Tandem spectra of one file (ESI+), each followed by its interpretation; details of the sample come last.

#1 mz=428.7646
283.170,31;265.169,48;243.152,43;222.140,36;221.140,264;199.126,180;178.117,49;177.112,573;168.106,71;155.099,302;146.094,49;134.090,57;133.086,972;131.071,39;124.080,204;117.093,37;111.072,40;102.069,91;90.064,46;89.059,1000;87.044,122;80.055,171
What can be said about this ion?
Fragments with one fitting formula: 89.059 C4H9O2+, 87.044 C4H7O2+. No confident formula. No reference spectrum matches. Elutes at 3.3 min.

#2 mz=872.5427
872.545,1000 precursor;870.709,27;868.314,25;857.526,44;856.518,79;855.521,80;821.086,25;641.450,29;481.258,34;468.224,25 C23H34NO9+;429.259,33 C33H33+;279.138,25 C19H19O2+;273.146,26;177.109,87;175.095,40 C8H15O4+;173.080,25 C8H13O4+;135.081,29 C9H11O+;133.085,494;131.071,57 C6H11O3+;90.062,32;89.059,205 C4H9O2+ (piece *CCOCCO);87.045,25 C4H7O2+
What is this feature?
Likely OCCOCCOCCOCCOCCOCCOCCOCCOCCOCCOCCOCCOCCOCCOCCOCCOCCOCCOCCO (C38H78O20, [M+NH4]+). Elutes at 3.3 min.
Ranked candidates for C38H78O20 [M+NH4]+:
- OCCOCCOCCOCCOCCOCCOCCOCCOCCOCCOCCOCCOCCOCCOCCOCCOCCOCCOCCO (0.73)
- not listed (0.27)

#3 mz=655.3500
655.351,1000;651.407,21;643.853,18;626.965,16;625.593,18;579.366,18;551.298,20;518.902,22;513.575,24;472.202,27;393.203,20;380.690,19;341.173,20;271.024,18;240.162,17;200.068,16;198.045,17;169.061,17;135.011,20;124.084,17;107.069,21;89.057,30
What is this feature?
Best ion formula, uncertain: C28H56NaO15+. This ion alone may not settle the call. Elutes at 3.3 min.

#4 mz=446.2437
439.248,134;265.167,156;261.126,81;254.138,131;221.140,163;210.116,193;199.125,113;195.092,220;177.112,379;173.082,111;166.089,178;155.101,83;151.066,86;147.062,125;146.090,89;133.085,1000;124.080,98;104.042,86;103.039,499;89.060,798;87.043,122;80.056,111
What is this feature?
Reads as magnesium adduct ion (MgC14H38N4O10+). Elutes at 3.3 min.

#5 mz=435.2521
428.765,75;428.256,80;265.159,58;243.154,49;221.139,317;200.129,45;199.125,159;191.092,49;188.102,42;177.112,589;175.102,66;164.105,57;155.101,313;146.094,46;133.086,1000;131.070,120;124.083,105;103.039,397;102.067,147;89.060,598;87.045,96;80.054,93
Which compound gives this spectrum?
Fragments with one fitting formula: 103.039 C4H7O3+, 89.060 C4H9O2+. No confident formula. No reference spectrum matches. Elutes at 3.3 min.

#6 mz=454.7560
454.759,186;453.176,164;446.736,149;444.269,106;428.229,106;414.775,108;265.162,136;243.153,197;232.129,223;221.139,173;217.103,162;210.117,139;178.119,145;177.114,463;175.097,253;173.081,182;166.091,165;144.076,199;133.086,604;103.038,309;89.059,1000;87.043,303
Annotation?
Fragments with one fitting formula: 144.076 C5H10N3O2+, 103.038 C4H7O3+, 89.059 C4H9O2+, 87.043 C4H7O2+. No confident formula. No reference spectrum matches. Elutes at 3.4 min.

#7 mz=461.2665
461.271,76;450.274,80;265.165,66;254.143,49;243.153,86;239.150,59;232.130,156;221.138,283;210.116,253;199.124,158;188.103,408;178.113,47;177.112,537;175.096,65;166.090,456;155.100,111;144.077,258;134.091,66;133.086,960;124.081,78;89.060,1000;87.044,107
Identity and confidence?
Fragments with one fitting formula: 89.060 C4H9O2+, 87.044 C4H7O2+. No confident formula. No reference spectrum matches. Elutes at 3.4 min.

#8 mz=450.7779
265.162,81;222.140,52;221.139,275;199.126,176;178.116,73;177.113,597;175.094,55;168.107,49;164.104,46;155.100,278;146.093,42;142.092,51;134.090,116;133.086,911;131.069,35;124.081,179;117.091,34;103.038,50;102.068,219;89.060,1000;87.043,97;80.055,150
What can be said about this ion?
Fragments with one fitting formula: 103.038 C4H7O3+, 89.060 C4H9O2+. No confident formula. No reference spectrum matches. Elutes at 3.4 min.

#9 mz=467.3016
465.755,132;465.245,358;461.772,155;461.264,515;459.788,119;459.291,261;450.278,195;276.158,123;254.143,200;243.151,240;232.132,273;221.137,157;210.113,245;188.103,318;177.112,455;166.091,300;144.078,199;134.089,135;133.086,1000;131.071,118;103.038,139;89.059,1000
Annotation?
Best ion formula, uncertain: C26H43O7+. This scan alone may not settle the call. Elutes at 3.4 min.

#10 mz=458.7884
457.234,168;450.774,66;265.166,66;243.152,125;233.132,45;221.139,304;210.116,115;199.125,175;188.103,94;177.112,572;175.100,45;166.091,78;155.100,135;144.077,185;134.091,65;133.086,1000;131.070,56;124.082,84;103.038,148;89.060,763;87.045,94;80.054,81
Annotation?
Fragments with one fitting formula: 103.038 C4H7O3+, 89.060 C4H9O2+, 87.045 C4H7O2+. No confident formula. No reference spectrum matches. Elutes at 3.4 min.

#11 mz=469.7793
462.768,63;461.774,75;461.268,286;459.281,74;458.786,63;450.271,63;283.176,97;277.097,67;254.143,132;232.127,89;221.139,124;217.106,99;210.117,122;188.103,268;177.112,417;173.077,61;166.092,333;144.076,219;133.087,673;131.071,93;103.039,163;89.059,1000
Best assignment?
Fragments with one fitting formula: 144.076 C5H10N3O2+, 131.071 C6H11O3+, 103.039 C4H7O3+, 89.059 C4H9O2+. No confident formula. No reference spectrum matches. Elutes at 3.4 min.

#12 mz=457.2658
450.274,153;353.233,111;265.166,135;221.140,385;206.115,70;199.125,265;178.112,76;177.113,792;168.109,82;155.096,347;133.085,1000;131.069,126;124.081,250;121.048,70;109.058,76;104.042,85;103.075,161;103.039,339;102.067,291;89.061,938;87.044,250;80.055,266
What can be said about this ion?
Best ion formula, uncertain: C20H41O11+. This scan alone may not settle the call. Elutes at 3.4 min.

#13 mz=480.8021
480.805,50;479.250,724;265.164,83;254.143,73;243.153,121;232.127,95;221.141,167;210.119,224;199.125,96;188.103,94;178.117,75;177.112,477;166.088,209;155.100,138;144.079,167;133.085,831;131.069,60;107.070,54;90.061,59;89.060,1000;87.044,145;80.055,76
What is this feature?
Fragments with one fitting formula: 107.070 C4H11O3+, 89.060 C4H9O2+, 87.044 C4H7O2+. No confident formula. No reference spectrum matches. Elutes at 3.4 min.

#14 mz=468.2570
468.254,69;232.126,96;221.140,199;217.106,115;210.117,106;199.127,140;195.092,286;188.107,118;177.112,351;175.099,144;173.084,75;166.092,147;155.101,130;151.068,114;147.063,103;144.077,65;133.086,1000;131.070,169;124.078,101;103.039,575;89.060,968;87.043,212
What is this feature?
Fragments with one fitting formula: 103.039 C4H7O3+, 89.060 C4H9O2+, 87.043 C4H7O2+. No confident formula. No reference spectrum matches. Elutes at 3.4 min.

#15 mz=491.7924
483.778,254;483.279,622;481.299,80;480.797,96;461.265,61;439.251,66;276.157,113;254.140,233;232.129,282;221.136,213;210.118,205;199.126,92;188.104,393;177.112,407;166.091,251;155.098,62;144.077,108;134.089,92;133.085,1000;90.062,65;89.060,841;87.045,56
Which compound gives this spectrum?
Fragments with one fitting formula: 89.060 C4H9O2+, 87.045 C4H7O2+. No confident formula. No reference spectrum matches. Elutes at 3.4 min.

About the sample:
Species: Homo sapiens
Instrument: maXis
Preparation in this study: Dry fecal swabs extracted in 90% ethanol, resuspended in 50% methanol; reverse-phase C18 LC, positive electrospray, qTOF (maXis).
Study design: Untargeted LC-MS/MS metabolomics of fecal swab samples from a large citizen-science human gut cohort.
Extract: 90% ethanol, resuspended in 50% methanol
Material: feces
Clinical group: unhealthy (not otherwise specified)
Study: AmericanGut3K dataset
